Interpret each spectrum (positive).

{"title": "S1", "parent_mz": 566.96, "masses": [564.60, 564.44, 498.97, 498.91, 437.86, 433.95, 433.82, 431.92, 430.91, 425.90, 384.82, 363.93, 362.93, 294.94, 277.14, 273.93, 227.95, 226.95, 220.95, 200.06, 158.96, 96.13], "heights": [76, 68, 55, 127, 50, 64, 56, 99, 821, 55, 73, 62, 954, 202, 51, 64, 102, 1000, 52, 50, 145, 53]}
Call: Likely inorganic or metal-containing ion. Elutes at 642 s.

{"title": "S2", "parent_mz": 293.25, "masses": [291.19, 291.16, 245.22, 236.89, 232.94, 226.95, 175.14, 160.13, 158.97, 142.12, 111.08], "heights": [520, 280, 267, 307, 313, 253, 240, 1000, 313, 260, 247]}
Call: [M+H]+ of C14H32N2O4; best candidate, uncertain: Edetol, CC(O)CN(CCN(CC(C)O)CC(C)O)CC(C)O. Elutes at 439 s.

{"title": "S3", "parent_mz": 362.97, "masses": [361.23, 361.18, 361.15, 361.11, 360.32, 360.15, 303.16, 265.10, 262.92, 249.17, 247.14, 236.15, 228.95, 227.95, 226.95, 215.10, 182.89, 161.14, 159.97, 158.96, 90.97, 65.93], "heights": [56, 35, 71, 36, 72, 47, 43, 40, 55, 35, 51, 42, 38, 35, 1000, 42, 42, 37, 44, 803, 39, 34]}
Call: Likely inorganic or metal-containing ion. Elutes at 643 s.

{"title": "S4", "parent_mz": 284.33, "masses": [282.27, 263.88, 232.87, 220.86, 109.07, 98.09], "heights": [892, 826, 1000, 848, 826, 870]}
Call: Tentative composition C19H42N+. Elutes at 636 s.

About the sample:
Organism or sample type: Cyanobacteria
Acquired on: maXis
Preparation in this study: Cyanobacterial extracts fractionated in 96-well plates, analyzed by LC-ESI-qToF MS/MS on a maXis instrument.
Method: LC-ESI-qToF MS/MS, maXis
Project: Cyanobacteria
